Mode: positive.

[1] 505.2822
> 185.1279/16
> 244.1756/13
> 245.1053/12
> 247.0512/13
> 264.1353/61
> 266.1496/100 = C16H21NNaO+
> 278.8138/13
> 284.1602/12 = C16H23NNaO2+
> 315.0848/14
> 345.2348/14
> 381.0922/12
> 413.2660/18
> 455.2577/13
> 503.2537/17
What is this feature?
Likely formula C16H19NO ([2M+Na]+, ion C32H38N2NaO2+). Another ion of the same compound would help confirm this. RT = 5.4 min

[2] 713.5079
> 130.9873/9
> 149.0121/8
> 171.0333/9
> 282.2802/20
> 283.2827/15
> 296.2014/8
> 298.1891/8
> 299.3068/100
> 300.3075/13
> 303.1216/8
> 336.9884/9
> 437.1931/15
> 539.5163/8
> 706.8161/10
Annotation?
No formula scored well. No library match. RT = 6.2 min

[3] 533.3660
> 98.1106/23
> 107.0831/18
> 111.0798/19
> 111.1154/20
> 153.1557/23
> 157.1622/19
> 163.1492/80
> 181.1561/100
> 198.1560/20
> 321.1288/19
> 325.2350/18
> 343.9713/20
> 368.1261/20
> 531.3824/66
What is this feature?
Small ions: 111.1154 C8H15+. No formula scored well. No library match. RT = 7.6 min

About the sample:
Study organism: Homo sapiens
Instrument: maXis
Preparation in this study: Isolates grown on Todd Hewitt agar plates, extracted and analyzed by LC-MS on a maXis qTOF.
Material: clinical isolate from cystic fibrosis patient
Medium: Todd Hewitt agar
Dataset: CF Strains Todd Hewitt Agar
